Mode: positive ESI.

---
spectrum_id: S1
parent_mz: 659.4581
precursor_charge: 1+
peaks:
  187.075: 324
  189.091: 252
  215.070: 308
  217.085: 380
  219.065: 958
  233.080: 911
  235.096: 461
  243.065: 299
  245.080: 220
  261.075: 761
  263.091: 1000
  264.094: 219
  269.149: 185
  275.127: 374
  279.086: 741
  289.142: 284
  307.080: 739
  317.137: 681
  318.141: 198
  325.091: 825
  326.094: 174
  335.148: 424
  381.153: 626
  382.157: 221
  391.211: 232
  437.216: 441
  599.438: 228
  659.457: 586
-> Neutral losses: C2H4O2 to 599.438. No formula scored well. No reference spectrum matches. Retention 557 s.

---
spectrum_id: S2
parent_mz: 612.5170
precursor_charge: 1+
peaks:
  57.070: 145  # C4H9+
  60.045: 1000
  67.054: 222  # C5H7+
  69.070: 167  # C5H9+
  71.085: 188  # C5H11+
  81.070: 295  # C6H9+
  83.085: 161  # C6H11+
  93.070: 155  # C7H9+
  95.085: 336  # C7H11+
  97.101: 158  # C7H13+
  109.101: 226  # C8H13+
  121.101: 162  # C9H13+
  135.117: 138  # C10H15+
  173.116: 120  # C9H17O3+
  264.268: 425  # C18H34N+
  265.250: 155
  277.216: 369  # C18H29O2+
  282.279: 529  # C18H36NO+
  295.226: 209  # C18H31O3+
  300.289: 427  # C18H38NO2+
  301.213: 222
  312.325: 143  # C20H42NO+
  317.208: 159
  318.299: 155  # C18H40NO3+
  319.223: 873
  333.202: 130
  594.581: 674
  595.582: 124
-> Best ion formula, uncertain: C36H70NO6+. A better scan would help confirm this. Retention 558 s.

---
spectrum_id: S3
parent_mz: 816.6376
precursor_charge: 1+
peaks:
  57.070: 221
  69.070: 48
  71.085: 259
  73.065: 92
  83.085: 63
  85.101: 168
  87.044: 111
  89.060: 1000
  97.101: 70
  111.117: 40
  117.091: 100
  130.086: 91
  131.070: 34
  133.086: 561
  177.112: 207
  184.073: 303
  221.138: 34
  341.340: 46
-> Low-mass fragments fit 133.086 C6H13O3+, 130.086 C6H12NO2+, 117.091 C6H13O2+, 97.101 C7H13+, 89.060 C4H9O2+, 87.044 C4H7O2+, 85.101 C6H13+, 83.085 C6H11+, 73.065 C4H9O+, 71.085 C5H11+, 57.070 C4H9+. Often a marker: 133.086 (polyethylene glycol unit), 89.060 (polyethylene glycol unit); isomers are possible. No formula scored well. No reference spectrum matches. Retention 558 s.

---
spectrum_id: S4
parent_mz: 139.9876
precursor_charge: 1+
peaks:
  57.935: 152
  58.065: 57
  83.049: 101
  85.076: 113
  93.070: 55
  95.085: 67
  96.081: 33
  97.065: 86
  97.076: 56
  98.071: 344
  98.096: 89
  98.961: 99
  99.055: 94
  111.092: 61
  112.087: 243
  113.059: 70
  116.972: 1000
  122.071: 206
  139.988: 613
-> No formula scored well. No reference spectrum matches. Retention 558 s.

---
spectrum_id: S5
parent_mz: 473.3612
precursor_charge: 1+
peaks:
  67.054: 95  # C5H7+
  69.070: 62  # C5H9+
  81.070: 121  # C6H9+
  83.085: 54  # C6H11+
  93.070: 72  # C7H9+
  95.085: 113  # C7H11+
  105.070: 88  # C8H9+
  107.085: 61  # C8H11+
  109.101: 81  # C8H13+
  119.085: 91  # C9H11+
  121.101: 48  # C9H13+
  131.085: 96  # C10H11+
  133.101: 79  # C10H13+
  135.117: 42  # C10H15+
  145.101: 87  # C11H13+
  147.116: 63  # C11H15+
  159.116: 55  # C12H15+
  161.132: 57  # C12H17+
  173.132: 54  # C13H17+
  187.148: 47  # C14H19+
  305.129: 77
  331.263: 52  # C22H35O2+
  361.192: 135
  417.254: 45
  419.330: 45  # C30H43O+ (3 H2O lost)
  437.340: 176  # C30H45O2+ (2 H2O lost)
  455.351: 139  # C30H47O3+ (H2O lost)
  473.362: 1000  # precursor
-> C30H49O4+; most likely C30H48O4 as [M+H]+. No structure assigned. Retention 558 s.

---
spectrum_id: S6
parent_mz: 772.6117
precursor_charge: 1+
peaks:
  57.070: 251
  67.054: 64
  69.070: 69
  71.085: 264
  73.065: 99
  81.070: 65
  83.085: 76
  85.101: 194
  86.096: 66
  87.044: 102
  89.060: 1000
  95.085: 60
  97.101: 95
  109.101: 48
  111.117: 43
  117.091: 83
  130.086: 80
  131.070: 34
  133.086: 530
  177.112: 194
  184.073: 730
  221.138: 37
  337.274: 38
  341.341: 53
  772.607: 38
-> Low-mass fragments fit 133.086 C6H13O3+, 130.086 C6H12NO2+, 117.091 C6H13O2+, 97.101 C7H13+, 95.085 C7H11+, 89.060 C4H9O2+, 87.044 C4H7O2+, 86.096 C5H12N+, 85.101 C6H13+, 83.085 C6H11+, 81.070 C6H9+, 73.065 C4H9O+, 71.085 C5H11+, 69.070 C5H9+, 67.054 C5H7+, 57.070 C4H9+. Often a marker: 133.086 (polyethylene glycol unit), 89.060 (polyethylene glycol unit); isomers are possible. No formula scored well. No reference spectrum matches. Retention 559 s.

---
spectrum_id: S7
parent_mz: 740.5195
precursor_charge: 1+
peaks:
  55.054: 34
  67.054: 132  # C5H7+
  69.070: 72  # C5H9+
  79.054: 33
  81.070: 182  # C6H9+
  83.085: 52  # C6H11+
  93.070: 50  # C7H9+
  95.085: 152  # C7H11+
  97.101: 33
  107.085: 39
  109.101: 76  # C8H13+
  120.966: 40
  121.101: 38
  123.117: 48  # C9H15+
  133.101: 31
  135.117: 32
  306.278: 1000  # C20H36NO+
  307.282: 117
  337.273: 233  # C21H37O3+
  338.277: 30
  599.502: 281  # C39H67O4+
  600.505: 69
-> C41H75NO8P+; most likely C41H74NO8P as [M+H]+. No structure assigned. Likely class: Glycerophospholipids. Retention 560 s.
Ranked candidates for C41H74NO8P [M+H]+: LNAPE 18:2/N-18:2, CCCCCC=CCC=CCCCCCCCC(=O)NCCOP(=O)(O)OCC(O)COC(=O)CCCCCCCC=CCC=CCCCCC, p=0.30; not listed, p=0.70

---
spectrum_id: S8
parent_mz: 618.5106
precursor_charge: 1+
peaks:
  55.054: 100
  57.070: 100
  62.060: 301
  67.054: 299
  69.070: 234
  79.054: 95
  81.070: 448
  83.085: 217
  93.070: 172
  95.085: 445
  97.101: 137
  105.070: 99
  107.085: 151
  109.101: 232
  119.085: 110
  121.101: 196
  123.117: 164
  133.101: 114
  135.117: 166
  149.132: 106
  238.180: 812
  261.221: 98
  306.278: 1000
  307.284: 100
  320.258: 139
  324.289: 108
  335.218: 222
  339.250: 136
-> Low-mass fragments fit 149.132 C11H17+, 135.117 C10H15+, 133.101 C10H13+, 123.117 C9H15+, 121.101 C9H13+, 119.085 C9H11+, 109.101 C8H13+, 107.085 C8H11+, 105.070 C8H9+, 97.101 C7H13+, 95.085 C7H11+, 93.070 C7H9+, 83.085 C6H11+, 81.070 C6H9+, 79.054 C6H7+, 69.070 C5H9+, 67.054 C5H7+, 62.060 C2H8NO+, 57.070 C4H9+, 55.054 C4H7+. Ranked ion formulas (unconfirmed): C35H72NO5S+ (score 0.09, explains 92%). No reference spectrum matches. Retention 560 s.

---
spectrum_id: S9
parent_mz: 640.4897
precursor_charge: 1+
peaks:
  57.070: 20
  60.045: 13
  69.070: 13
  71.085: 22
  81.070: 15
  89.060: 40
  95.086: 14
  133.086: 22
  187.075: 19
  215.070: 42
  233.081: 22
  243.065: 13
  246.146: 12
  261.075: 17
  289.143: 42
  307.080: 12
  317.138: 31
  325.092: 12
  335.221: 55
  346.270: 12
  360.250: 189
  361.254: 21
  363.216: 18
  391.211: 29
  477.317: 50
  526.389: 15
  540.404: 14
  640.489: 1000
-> Low-mass fragments fit 133.086 C6H13O3+, 95.086 C7H11+, 89.060 C4H9O2+, 81.070 C6H9+, 71.085 C5H11+, 69.070 C5H9+, 60.045 C2H6NO+, 57.070 C4H9+. Often a marker: 89.060 (polyethylene glycol unit); isomers are possible. No formula scored well. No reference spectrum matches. Retention 561 s.

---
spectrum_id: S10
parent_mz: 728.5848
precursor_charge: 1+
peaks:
  57.070: 243  # C4H9+
  69.070: 57  # C5H9+
  71.085: 263  # C5H11+
  73.065: 89  # C4H9O+
  81.070: 36
  83.085: 61  # C6H11+
  85.101: 193  # C6H13+
  87.044: 85  # C4H7O2+
  89.060: 1000
  97.101: 83  # C7H13+
  99.117: 30
  111.117: 46  # C8H15+
  117.091: 78  # C6H13O2+
  130.086: 96
  133.086: 579
  177.112: 224
  221.138: 43
  341.340: 48  # C22H45O2+
  376.257: 58
  385.367: 39
  459.279: 34
  711.564: 43
  728.589: 35  # precursor
-> Tentatively CCCCCCCCCCCCCCCCCCOCCOCCOCCOCCOCCOCCOCCOCCOCCOCCO or a related isomer (C38H78O11, [M+NH4]+). Likely class: Organooxygen compounds. Retention 561 s.
Ranked candidates for C38H78O11 [M+NH4]+: CCCCCCCCCCCCCCCCCCOCCOCCOCCOCCOCCOCCOCCOCCOCCOCCO, p=0.67; not listed, p=0.33

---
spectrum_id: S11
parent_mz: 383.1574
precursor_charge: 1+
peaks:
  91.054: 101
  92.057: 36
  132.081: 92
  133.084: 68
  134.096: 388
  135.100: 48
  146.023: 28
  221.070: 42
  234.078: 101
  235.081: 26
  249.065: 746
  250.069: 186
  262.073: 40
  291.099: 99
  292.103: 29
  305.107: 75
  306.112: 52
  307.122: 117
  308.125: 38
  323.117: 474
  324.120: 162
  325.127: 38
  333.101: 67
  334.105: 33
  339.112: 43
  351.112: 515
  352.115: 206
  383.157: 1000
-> Low-mass fragments fit 134.096 C9H12N+, 132.081 C9H10N+, 91.054 C7H7+. No formula scored well. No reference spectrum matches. Retention 561 s.

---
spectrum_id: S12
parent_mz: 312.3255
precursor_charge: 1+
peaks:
  55.054: 12  # C4H7+
  57.034: 18  # C3H5O+
  57.070: 70  # C4H9+
  67.054: 16  # C5H7+
  69.070: 17  # C5H9+
  69.965: 13
  71.086: 54  # C5H11+
  73.028: 25
  81.070: 28  # C6H9+
  83.085: 28  # C6H11+
  85.101: 36  # C6H13+
  88.075: 9  # C4H10NO+
  89.059: 13
  91.054: 12
  95.085: 42  # C7H11+
  97.101: 11  # C7H13+
  102.091: 7  # C5H12NO+
  109.101: 20  # C8H13+
  116.107: 11  # C6H14NO+
  123.117: 9  # C9H15+
  143.073: 28
  144.081: 33
  171.091: 9
  239.148: 12
  294.214: 8
  294.277: 7
  312.326: 1000  # precursor
-> C20H42NO+; most likely C20H41NO as [M+H]+. No structure assigned. Retention 563 s.

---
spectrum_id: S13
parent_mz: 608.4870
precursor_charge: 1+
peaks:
  58.065: 204  # C3H8N+
  67.054: 214  # C5H7+
  69.070: 142  # C5H9+
  71.086: 114  # C5H11+
  81.070: 325  # C6H9+
  86.060: 120  # C4H8NO+
  93.070: 169  # C7H9+
  95.085: 325  # C7H11+
  100.112: 191  # C6H14N+
  107.085: 120  # C8H11+
  109.101: 144  # C8H13+
  114.055: 502  # C5H8NO2+
  121.101: 131  # C9H13+
  135.117: 150  # C10H15+
  157.097: 427
  175.108: 172
  194.117: 1000  # C11H16NO2+
  210.185: 396  # C13H24NO+
  212.127: 118  # C11H18NO3+
  213.160: 164
  271.165: 186
  277.216: 215  # C18H29O2+
  279.232: 160  # C18H31O2+
  340.222: 117
  368.254: 159
  453.306: 781  # C25H43NO6+•
  481.301: 684
  482.303: 112
-> Best ion formula, uncertain: C36H66NO6+. A better scan would help confirm this. Retention 563 s.

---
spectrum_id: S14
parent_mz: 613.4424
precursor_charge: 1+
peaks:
  57.070: 104  # C4H9+
  60.045: 662
  67.054: 176  # C5H7+
  69.070: 145  # C5H9+
  71.085: 126  # C5H11+
  81.070: 299  # C6H9+
  83.085: 118  # C6H11+
  93.070: 119  # C7H9+
  95.085: 320  # C7H11+
  97.101: 112  # C7H13+
  107.085: 117  # C8H11+
  109.101: 213  # C8H13+
  121.101: 157  # C9H13+
  123.117: 97  # C9H15+
  135.117: 136  # C10H15+
  149.132: 112  # C11H17+
  161.132: 98  # C12H17+
  264.268: 272
  277.216: 179  # C18H29O2+
  282.279: 377
  300.289: 266
  317.208: 279  # C18H30NaO3+
  318.211: 111
  318.299: 108
  319.223: 448  # C18H32NaO3+
  594.581: 397
  595.583: 234
  613.440: 1000  # precursor
-> Best ion formula, uncertain: C36H62NaO6+. This ion alone may not settle the call. Retention 563 s.

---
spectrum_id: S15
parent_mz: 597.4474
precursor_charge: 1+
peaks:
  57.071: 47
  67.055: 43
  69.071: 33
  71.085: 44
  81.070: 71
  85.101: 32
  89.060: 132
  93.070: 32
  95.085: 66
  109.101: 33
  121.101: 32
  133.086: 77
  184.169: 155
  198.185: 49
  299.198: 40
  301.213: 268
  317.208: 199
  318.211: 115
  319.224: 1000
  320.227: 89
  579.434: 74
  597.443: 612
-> Low-mass fragments fit 133.086 C6H13O3+, 95.085 C7H11+, 89.060 C4H9O2+, 81.070 C6H9+. No formula scored well. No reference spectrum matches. Retention 567 s.

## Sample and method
Source given for the study: Alternaria
Mass spectrometer: Q Exactive
Sample: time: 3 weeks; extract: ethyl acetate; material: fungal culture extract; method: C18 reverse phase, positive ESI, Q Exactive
Dataset: Chemical and Genetic Fungal Diversity
